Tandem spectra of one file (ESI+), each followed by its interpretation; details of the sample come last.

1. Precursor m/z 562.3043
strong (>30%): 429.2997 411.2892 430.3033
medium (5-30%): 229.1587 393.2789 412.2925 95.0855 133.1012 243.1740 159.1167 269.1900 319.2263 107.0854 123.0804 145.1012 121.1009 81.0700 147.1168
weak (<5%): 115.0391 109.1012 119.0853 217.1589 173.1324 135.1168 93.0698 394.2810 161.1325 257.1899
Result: Likely formula C27H44O9S ([M+NH4]+, ion C27H48NO9S+). Observed at 3.6 min.

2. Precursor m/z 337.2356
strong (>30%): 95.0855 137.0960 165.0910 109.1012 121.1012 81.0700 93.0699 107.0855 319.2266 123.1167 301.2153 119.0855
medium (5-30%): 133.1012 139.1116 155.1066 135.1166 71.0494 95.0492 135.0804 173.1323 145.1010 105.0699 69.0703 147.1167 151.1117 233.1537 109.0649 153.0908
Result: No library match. No formula scored well. Losses from the precursor: H2O to 319.2266, 2 H2O to 301.2153. Small ions: 173.1323 C13H17+, 147.1167 C11H15+, 145.1010 C11H13+, 135.1166 C10H15+, 123.1167 C9H15+, 119.0855 C9H11+, 109.1012 C8H13+, 107.0855 C8H11+, 105.0699 C8H9+, 95.0855 C7H11+, 93.0699 C7H9+, 81.0700 C6H9+, 71.0494 C4H7O+, 69.0703 C5H9+. Observed at 3.3 min.

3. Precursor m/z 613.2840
strong (>30%): 462.2670 [C22H40NO9+] 337.2522 126.0219 [C2H8NO3S+] 480.2774 [C22H42NO10+] 463.2702
medium (5-30%): 319.2416 498.2881 227.1430 [C16H19O+] 365.1472 [C16H29O5S2+] 209.1324 338.2554 208.0638 [C7H14NO4S+] 481.2809 199.1479 [C15H19+] 213.1637 [C16H21+] 159.1168 [C12H15+] 227.1784 [C17H23+] 320.2449 499.2913
weak (<5%): 516.2982 [C26H46NO7S+ (loss of H3NO3S)] 241.1946 [C18H25+] 107.0855 [C8H11+] 185.1324 225.1638 202.0838 145.1011 211.1480 366.1469
Result: Tentatively 3-Sulfocholyltaurine, CC(CCC(=O)NCCS(=O)(=O)O)C1CCC2C3C(O)CC4CC(OS(=O)(=O)O)CCC4(C)C3CC(O)C12C or a related isomer (C26H45NO10S2, [M+NH4]+). Class: Steroids and steroid derivatives. Observed at 3.3 min.
Structure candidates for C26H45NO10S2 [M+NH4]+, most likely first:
- 3-Sulfocholyltaurine, CC(CCC(=O)NCCS(=O)(=O)O)C1CCC2C3C(O)CC4CC(OS(=O)(=O)O)CCC4(C)C3CC(O)C12C 0.28
- CC(CCC(=O)NCCS(=O)(=O)O)C1CCC2C3C(OS(=O)(=O)O)CC4CC(O)CCC4(C)C3CC(O)C12C 0.14
- CC(CCC(=O)NCCS(=O)(=O)O)C1CCC2C3C(O)CC4CC(O)CCC4(C)C3CC(OS(=O)(=O)O)C12C (in silico) 0.03
- none of these 0.55

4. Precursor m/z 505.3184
strong (>30%): 371.2581 [C24H35O3+] 161.1326 [C12H17+] 173.1325 [C13H17+] 191.1429 [C13H19O+] 189.1272 [C13H17O+] 159.1169 [C12H15+] 372.2618 119.0855 [C9H11+] 145.1012 [C11H13+] 177.1273 [C12H17O+] 187.1480 [C14H19+] 147.1169 [C11H15+]
medium (5-30%): 107.0855 [C8H11+] 133.1012 95.0855 [C7H11+] 229.1588 [C16H21O+] 121.1012 353.2478 [C24H33O2+] 185.1325 [C14H17+] 171.1169 [C13H15+] 175.1481 [C13H19+] 111.0804 [C7H11O+] 105.0699 [C8H9+] 157.1013 [C12H13+] 217.1589 [C15H21O+] 207.1378 [C13H19O2+] 81.0700 [C6H9+] 423.2890 [C28H39O3+ (loss of CH6O4)]
Result: Likely formula C29H44O7 ([M+H]+, ion C29H45O7+). A better scan would help confirm this. Observed at 3.5 min.

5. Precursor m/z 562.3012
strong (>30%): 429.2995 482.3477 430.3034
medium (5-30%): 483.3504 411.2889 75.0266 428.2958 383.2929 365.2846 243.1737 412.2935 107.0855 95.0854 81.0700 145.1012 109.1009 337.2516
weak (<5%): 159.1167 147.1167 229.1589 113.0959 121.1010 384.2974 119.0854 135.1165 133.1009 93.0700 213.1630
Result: Ion formula probably C27H48NO9S+. A better scan would help confirm this. Observed at 3.9 min.

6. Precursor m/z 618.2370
strong (>30%): 148.0038
medium (5-30%): 520.2698 [C26H43NNaO6S+ (loss of H2O4S)] 395.2554 484.2483 502.2588 521.2727 396.2595 485.2524 538.2811 [C26H45NNaO7S+ (loss of SO3)]
weak (<5%): 503.2632 359.2353 86.0965 [C5H12N+] 337.2515 70.0654 377.2447 180.1021 177.0547 84.0809 148.0753 149.0080 464.2703 110.0713
Result: Tentatively 3-Sulfocholyltaurine, CC(CCC(=O)NCCS(=O)(=O)O)C1CCC2C3C(O)CC4CC(OS(=O)(=O)O)CCC4(C)C3CC(O)C12C or a related isomer (C26H45NO10S2, [M+Na]+). Class: Steroids and steroid derivatives. Observed at 3.1 min.
Structure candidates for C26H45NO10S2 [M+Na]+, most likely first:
- 3-Sulfocholyltaurine, CC(CCC(=O)NCCS(=O)(=O)O)C1CCC2C3C(O)CC4CC(OS(=O)(=O)O)CCC4(C)C3CC(O)C12C 0.14
- CC(CCC(=O)NCCS(=O)(=O)O)C1CCC2C3C(OS(=O)(=O)O)CC4CC(O)CCC4(C)C3CC(O)C12C 0.09
- CC(CCC(=O)NCCS(=O)(=O)O)C1CCC2C3C(OS(=O)(=O)O)C(O)C4CC(O)CCC4(C)C3CCC12C 0.07
- none of these 0.70

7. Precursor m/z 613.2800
strong (>30%): 462.2669 [C22H40NO9+] 180.1019 [C10H14NO2+] 337.2523 126.0219 [C2H8NO3S+]
medium (5-30%): 463.2704 480.2781 319.2414 498.2878 209.1325 227.1431 [C16H19O+] 338.2553 208.0635 [C7H14NO4S+] 365.1476 481.2804 181.1057 159.1171 [C12H15+] 227.1778 213.1637 [C16H21+] 107.0853 [C8H11+] 95.0855 [C7H11+] 199.1475 [C15H19+] 145.1009 [C11H13+] 499.2904 516.2995 [C26H46NO7S+ (loss of H3NO3S)] 202.0835
weak (<5%): 211.1487 [C16H19+] 81.0701 [C6H9+] 86.0966 [C5H12N+]
Result: Tentatively 3-Sulfocholyltaurine, CC(CCC(=O)NCCS(=O)(=O)O)C1CCC2C3C(O)CC4CC(OS(=O)(=O)O)CCC4(C)C3CC(O)C12C or a related isomer (C26H45NO10S2, [M+NH4]+). Class: Steroids and steroid derivatives. Observed at 3.8 min.
Structure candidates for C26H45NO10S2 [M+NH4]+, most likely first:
- 3-Sulfocholyltaurine, CC(CCC(=O)NCCS(=O)(=O)O)C1CCC2C3C(O)CC4CC(OS(=O)(=O)O)CCC4(C)C3CC(O)C12C 0.28
- CC(CCC(=O)NCCS(=O)(=O)O)C1CCC2C3C(OS(=O)(=O)O)CC4CC(O)CCC4(C)C3CC(O)C12C 0.14
- CC(CCC(=O)NCCS(=O)(=O)O)C1CCC2C3C(O)CC4CC(O)CCC4(C)C3CC(OS(=O)(=O)O)C12C (in silico) 0.03
- none of these 0.55

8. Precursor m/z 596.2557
strong (>30%): 462.2671 [C22H40NO9+] 126.0219 [C2H8NO3S+] 337.2521 [C24H33O+] 319.2416 [C24H31+] 463.2703
medium (5-30%): 209.1324 [C16H17+] 227.1432 [C16H19O+] 208.0638 [C7H14NO4S+] 338.2556 199.1480 [C15H19+] 213.1637 [C16H21+] 159.1169 [C12H15+] 480.2769 227.1783 [C17H23+] 320.2450 185.1324 [C14H17+] 211.1480 [C16H19+] 145.1011 [C11H13+] 107.0856 [C8H11+] 225.1637 [C17H21+] 157.1012 [C12H13+] 171.1168 [C13H15+] 119.0855 [C9H11+] 241.1948 [C18H25+] 147.1168 [C11H15+] 95.0855 [C7H11+] 133.1011 161.1326 [C12H17+]
Result: Tentatively 3-Sulfocholyltaurine, CC(CCC(=O)NCCS(=O)(=O)O)C1CCC2C3C(O)CC4CC(OS(=O)(=O)O)CCC4(C)C3CC(O)C12C or a related isomer (C26H45NO10S2, [M+H]+). Class: Steroids and steroid derivatives. Observed at 3.1 min.
Structure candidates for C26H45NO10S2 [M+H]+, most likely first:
- 3-Sulfocholyltaurine, CC(CCC(=O)NCCS(=O)(=O)O)C1CCC2C3C(O)CC4CC(OS(=O)(=O)O)CCC4(C)C3CC(O)C12C 0.40
- CC(CCC(=O)NCCS(=O)(=O)O)C1CCC2C3C(OS(=O)(=O)O)CC4CC(O)CCC4(C)C3CC(O)C12C 0.13
- CC(CCC(=O)NCCS(=O)(=O)O)C1CCC2C3C(OS(=O)(=O)O)C(O)C4CC(O)CCC4(C)C3CCC12C 0.06
- none of these 0.41

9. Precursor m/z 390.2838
strong (>30%): 104.0706
medium (5-30%): 86.0601 390.2868 [precursor] 149.0233 [C8H5O3+] 204.1595 [C10H22NO3+] 276.1797 [C13H26NO5+] 95.0855 [C7H11+] 81.0701 [C6H9+]
weak (<5%): 353.2493 121.1011 107.0855 [C8H11+] 133.1012 109.1012 [C8H13+] 371.2562 159.1169 [C12H15+] 147.1166 123.1167 105.0739 139.1117 145.1013 93.0698 119.0856 161.1326 169.0862 135.1168 179.1068 58.0656 131.0855
Result: Ion formula probably C20H40NO6+. The call may need more than this one scan. Observed at 3.3 min.

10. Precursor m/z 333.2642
strong (>30%): 279.2313 [C18H31O2+ (loss of 3 H2O)] 81.0700 [C6H9+] 95.0855 [C7H11+] 67.0546 [C5H7+] 113.0960 [C7H13O+] 109.1012 [C8H13+] 85.1013 [C6H13+]
medium (5-30%): 123.1167 [C9H15+] 149.1324 [C11H17+] 60.0448 280.2347 133.1011 121.1011 137.1324 [C10H17+] 93.0699 [C7H9+] 261.2209 [C18H29O+ (loss of H8O4)] 135.1167 [C10H15+] 107.0855 [C8H11+] 69.0702 [C5H9+] 159.1168 [C12H15+] 147.1167 [C11H15+] 195.1377 83.0856 [C6H11+] 173.1325 [C13H17+] 243.2105 [C18H27+ (loss of H10O5)] 97.1011 [C7H13+] 287.2000 297.2416 [C18H33O3+ (loss of 2 H2O)]
Result: Ion formula probably C18H37O5+. This ion alone may not settle the call. Observed at 3.9 min.

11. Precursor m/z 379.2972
strong (>30%): 361.2848 [C22H37N2O2+ (loss of H2O)] 72.0811 [C4H10N+] 344.2585 [C22H34NO2+ (loss of H2O + NH3)] 379.2968 [precursor] 81.0701 [C6H9+]
medium (5-30%): 362.2896 67.0546 [C5H7+] 95.0855 [C7H11+] 109.1012 [C8H13+] 70.0655 [C4H8N+] 69.0702 [C5H9+] 147.0805 [C10H11O+] 239.0915 273.1838 107.0855 [C8H11+] 123.1169 [C9H15+] 121.1011 93.0698 [C7H9+] 245.1899 [C17H25O+] 279.2311 [C18H31O2+] 290.2111 [C18H28NO2+ (loss of C4H11NO)] 145.1011 [C11H13+] 119.0854 [C9H11+] 157.1010 [C12H13+] 175.0755 [C11H11O2+] 105.0700 [C8H9+] 151.0755 [C9H11O2+] 159.1167 [C12H15+]
Result: Ion formula probably C22H39N2O3+. Observed at 4.0 min.

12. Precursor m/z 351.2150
strong (>30%): 351.2141 [precursor]
medium (5-30%): 333.2025 245.1513 111.0416
weak (<5%): 109.1012 [C8H13+] 95.0855 [C7H11+] 107.0856 [C8H11+] 81.0700 [C6H9+] 334.2059 93.0698 [C7H9+] 119.0856 [C9H11+] 121.1013 69.0702 [C5H9+] 287.2001 [C19H27O2+ (loss of CH2O2 + H2O)] 133.1012 105.0698 [C8H9+] 67.0546 [C5H7+] 123.1168 [C9H15+] 315.1943 [C20H27O3+ (loss of 2 H2O)] 269.1896 [C19H25O+ (loss of CH6O4)] 135.1167 [C10H15+] 209.1323 297.1842 [C20H25O2+ (loss of 3 H2O)] 145.1010 [C11H13+] 201.1271 [C14H17O+] 251.1784 [C19H23+] 159.1167 [C12H15+] 79.0542 [C6H7+]
Result: Likely formula C20H30O5 ([M+H]+, ion C20H31O5+). A better scan would help confirm this. Observed at 3.8 min.

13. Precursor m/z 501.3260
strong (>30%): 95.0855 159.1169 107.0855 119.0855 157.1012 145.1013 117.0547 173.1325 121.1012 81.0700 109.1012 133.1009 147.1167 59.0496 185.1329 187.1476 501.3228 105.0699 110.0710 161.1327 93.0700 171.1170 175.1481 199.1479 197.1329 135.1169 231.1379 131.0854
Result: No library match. Formula candidates: C23H49O11+ (score 0.61, explains 96%). If right, neutral C23H48O11, [M+H]+. Under C23H49O11+: fragment formulas: 231.1379 C15H19O2+, 199.1479 C15H19+, 197.1329 C15H17+, 187.1476 C14H19+, 185.1329 C14H17+, 175.1481 C13H19+, 173.1325 C13H17+, 171.1170 C13H15+, 161.1327 C12H17+, 159.1169 C12H15+, 157.1012 C12H13+, 147.1167 C11H15+, 145.1013 C11H13+, 135.1169 C10H15+, 131.0854 C10H11+, 119.0855 C9H11+, 117.0547 C5H9O3+, 109.1012 C8H13+, 107.0855 C8H11+, 105.0699 C8H9+, 95.0855 C7H11+, 93.0700 C7H9+, 81.0700 C6H9+, 59.0496 C3H7O+. Observed at 3.8 min.

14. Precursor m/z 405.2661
strong (>30%): 351.2322 [C24H31O2+ (loss of 3 H2O)] 369.2425 [C24H33O3+ (loss of 2 H2O)] 387.2531 [C24H35O4+ (loss of H2O)] 74.0715 333.2213 [C24H29O+ (loss of H8O4)] 370.2458
medium (5-30%): 352.2354 95.0855 [C7H11+] 388.2550 81.0700 [C6H9+] 107.0856 [C8H11+] 109.1011 [C8H13+] 121.1012 93.0699 [C7H9+] 145.1012 [C11H13+] 133.1012 119.0855 [C9H11+] 147.1168 [C11H15+] 159.1169 [C12H15+] 341.2479 [C23H33O2+ (loss of CH2O2 + H2O)] 157.1013 [C12H13+] 405.2684 175.1117 [C12H15O+] 323.2317 227.1431 [C16H19O+] 105.0698 [C8H9+] 135.1168 [C10H15+] 209.1328 [C16H17+]
Result: Likely formula C24H36O5 ([M+H]+, ion C24H37O5+). Class: Steroids and steroid derivatives. Observed at 3.8 min.
Structure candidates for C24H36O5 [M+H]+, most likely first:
- 12alpha-hydroxy-3,7-diketocholanic acid, CC(CCC(=O)O)C1CCC2C3C(=O)CC4CC(=O)CCC4(C)C3CC(O)C12C 0.15
- 3alpha,12alpha-Dihydroxy-6-oxo-5beta-chol-7-en-24-oic Acid, CC(CCC(=O)O)C1CCC2C3=CC(=O)C4CC(O)CCC4(C)C3CC(O)C21C 0.09
- 6,7-diketolithocholic acid, CC(CCC(=O)O)C1CCC2C3C(=O)C(=O)C4CC(O)CCC4(C)C3CCC12C 0.04
- 3alpha-Hydroxy-1,7-dioxo-5beta-cholan-24-oic Acid, CC(CCC(=O)O)C1CCC2C3C(=O)CC4CC(O)CC(=O)C4(C)C3CCC12C 0.04
- 2beta,3beta-Dihydroxy-6-oxo-5alpha-chol-7-en-24-oic acid, CC(CCC(=O)O)C1CCC2C3=CC(=O)C4CC(O)C(O)CC4(C)C3CCC21C 0.03
- none of these 0.65

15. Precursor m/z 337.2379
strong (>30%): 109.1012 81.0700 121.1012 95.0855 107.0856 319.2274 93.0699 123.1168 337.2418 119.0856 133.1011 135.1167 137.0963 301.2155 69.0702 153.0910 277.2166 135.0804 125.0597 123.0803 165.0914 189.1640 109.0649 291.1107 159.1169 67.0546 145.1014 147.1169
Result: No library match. No formula scored well. Losses from the precursor: H2O to 319.2274, 2 H2O to 301.2155, C2H4O2 to 277.2166. Small ions: 159.1169 C12H15+, 147.1169 C11H15+, 145.1014 C11H13+, 135.1167 C10H15+, 123.1168 C9H15+, 119.0856 C9H11+, 109.1012 C8H13+, 107.0856 C8H11+, 95.0855 C7H11+, 93.0699 C7H9+, 81.0700 C6H9+, 69.0702 C5H9+, 67.0546 C5H7+. Observed at 3.5 min.

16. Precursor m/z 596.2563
strong (>30%): 462.2671 [C22H40NO9+] 126.0219 [C2H8NO3S+] 337.2522 [C24H33O+] 463.2699 345.1799
medium (5-30%): 480.2779 319.2414 [C24H31+] 209.1326 [C16H17+] 208.0639 [C7H14NO4S+] 227.1433 [C16H19O+] 180.1020 [C10H14NO2+] 338.2556 470.2656 213.1635 [C16H21+] 86.0966 [C5H12N+] 346.1828 199.1480 [C15H19+] 159.1170 [C12H15+] 227.1787 [C17H23+] 481.2812 133.1012 185.1323 [C14H17+] 84.0809 [C5H10N+] 107.0855 [C8H11+] 320.2447 72.0811 [C4H10N+] 206.1172 [C12H16NO2+] 81.0701 [C6H9+]
Result: Tentatively 3-Sulfocholyltaurine, CC(CCC(=O)NCCS(=O)(=O)O)C1CCC2C3C(O)CC4CC(OS(=O)(=O)O)CCC4(C)C3CC(O)C12C or a related isomer (C26H45NO10S2, [M+H]+). Class: Steroids and steroid derivatives. Observed at 3.3 min.
Structure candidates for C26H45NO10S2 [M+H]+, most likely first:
- 3-Sulfocholyltaurine, CC(CCC(=O)NCCS(=O)(=O)O)C1CCC2C3C(O)CC4CC(OS(=O)(=O)O)CCC4(C)C3CC(O)C12C 0.14
- CC(CCC(=O)NCCS(=O)(=O)O)C1CCC2C3C(OS(=O)(=O)O)CC4CC(O)CCC4(C)C3CC(O)C12C 0.06
- CC(CCC(=O)NCCS(=O)(=O)O)C1CCC2C3C(OS(=O)(=O)O)C(O)C4CC(O)CCC4(C)C3CCC12C 0.03
- none of these 0.77

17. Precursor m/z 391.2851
strong (>30%): 355.2632 [C24H35O2+ (loss of 2 H2O)]
medium (5-30%): 356.2665 337.2523 [C24H33O+ (loss of 3 H2O)] 309.2567 [C23H33+ (loss of CH6O4)] 107.0855 [C8H11+] 373.2737 [C24H37O3+ (loss of H2O)] 81.0700 [C6H9+] 147.1167 [C11H15+] 135.1167 [C10H15+] 95.0855 [C7H11+] 159.1168 [C12H15+] 213.1638 [C16H21+] 161.1325 [C12H17+] 133.1011 145.1011 [C11H13+] 121.1011 105.0698 [C8H9+] 199.1479 [C15H19+] 193.1221 [C12H17O2+] 149.0233 [C8H5O3+] 119.0855 [C9H11+] 109.1011 [C8H13+] 93.0699 [C7H9+] 245.1533 [C16H21O2+] 319.2422 [C24H31+ (loss of H8O4)] 149.1324 [C11H17+] 227.1792 [C17H23+] 215.1796 [C16H23+]
Result: Likely 12-Ketolithocholic acid, CC(CCC(=O)O)C1CCC2C3CCC4CC(O)CCC4(C)C3CC(=O)C12C or a close isomer (C24H38O4, [M+H]+). Observed at 3.7 min.
Structure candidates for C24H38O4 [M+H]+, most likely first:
- 12-Ketolithocholic acid, CC(CCC(=O)O)C1CCC2C3CCC4CC(O)CCC4(C)C3CC(=O)C12C 0.29
- CC(CCC(=O)O)C1CCC2C3CCC4CCCCC4(C)C3C(=O)C(O)C12C 0.07
- 3beta-Hydroxy-11-oxo-5beta-cholan-24-oic Acid, CC(CCC(=O)O)C1CCC2C3CCC4CC(O)CCC4(C)C3C(=O)CC12C 0.04
- 3a,7k-chenodeoxy-cholic-acid, CC(CCC(=O)O)C1CCC2C3C(=O)CC4CC(O)CCC4(C)C3CCC12C 0.04
- 7beta-Hydroxy-12-oxo-5beta-cholan-24-oic Acid, CC(CCC(=O)O)C1CCC2C3C(O)CC4CCCCC4(C)C3CC(=O)C12C 0.04
- none of these 0.52

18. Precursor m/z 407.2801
strong (>30%): 373.2736 355.2632 353.2474 [C24H33O2+ (loss of 3 H2O)] 371.2580 [C24H35O3+ (loss of 2 H2O)] 211.1481 [C16H19+]
medium (5-30%): 247.1690 [C16H23O2+] 159.1168 [C12H15+] 337.2523 95.0855 [C7H11+] 107.0855 [C8H11+] 147.1167 [C11H15+] 213.1637 [C16H21+] 145.1012 [C11H13+] 335.2369 [C24H31O+ (loss of H8O4)] 354.2503 133.1011 119.0855 [C9H11+] 81.0700 [C6H9+] 121.1011 199.1479 [C15H19+] 161.1325 [C12H17+] 157.1012 [C12H13+] 229.1586 [C16H21O+] 105.0698 [C8H9+] 135.1166 [C10H15+] 245.1535 [C16H21O2+] 343.2629 [C23H35O2+ (loss of CH2O2 + H2O)] 109.1011 [C8H13+]
Result: Composition C24H39O5+; not identified further. Class: Steroids and steroid derivatives. Observed at 3.4 min.

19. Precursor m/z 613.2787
strong (>30%): 462.2672 [C22H40NO9+] 337.2521 126.0219 [C2H8NO3S+] 463.2701 480.2769 177.0546 [C10H9O3+]
medium (5-30%): 319.2414 498.2889 [C23H48NO6S2+] 208.0635 [C7H14NO4S+] 481.2826 227.1435 [C16H19O+] 209.1331 338.2562 159.1169 [C12H15+] 213.1638 [C16H21+] 199.1471 [C15H19+] 180.1023 [C10H14NO2+] 81.0700 [C6H9+] 145.0282 [C9H5O2+] 573.2741 [C25H49O10S2+ (loss of CN2)] 95.0856 [C7H11+] 227.1783 [C17H23+] 147.1168 [C11H15+] 162.0551 [C9H8NO2+] 437.1692 320.2453 109.1011 [C8H13+] 133.1010
Result: Tentatively 3-Sulfocholyltaurine, CC(CCC(=O)NCCS(=O)(=O)O)C1CCC2C3C(O)CC4CC(OS(=O)(=O)O)CCC4(C)C3CC(O)C12C or a related isomer (C26H45NO10S2, [M+NH4]+). Class: Steroids and steroid derivatives. Observed at 4.0 min.
Structure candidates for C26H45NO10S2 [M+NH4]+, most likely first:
- 3-Sulfocholyltaurine, CC(CCC(=O)NCCS(=O)(=O)O)C1CCC2C3C(O)CC4CC(OS(=O)(=O)O)CCC4(C)C3CC(O)C12C 0.28
- CC(CCC(=O)NCCS(=O)(=O)O)C1CCC2C3C(OS(=O)(=O)O)CC4CC(O)CCC4(C)C3CC(O)C12C 0.14
- CC(CCC(=O)NCCS(=O)(=O)O)C1CCC2C3C(O)CC4CC(O)CCC4(C)C3CC(OS(=O)(=O)O)C12C (in silico) 0.03
- none of these 0.55

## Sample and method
Organism: Mus musculus
Mass spectrometer: Q Exactive
Preparation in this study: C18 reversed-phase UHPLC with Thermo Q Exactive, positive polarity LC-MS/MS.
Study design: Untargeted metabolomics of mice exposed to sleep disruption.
Sample: strain: C57BL/6N; method: C18 reversed-phase UHPLC, positive mode, Q Exactive; treatment: sleep disruption (group not specified)
Data set: ONR MouseStudy
Accession: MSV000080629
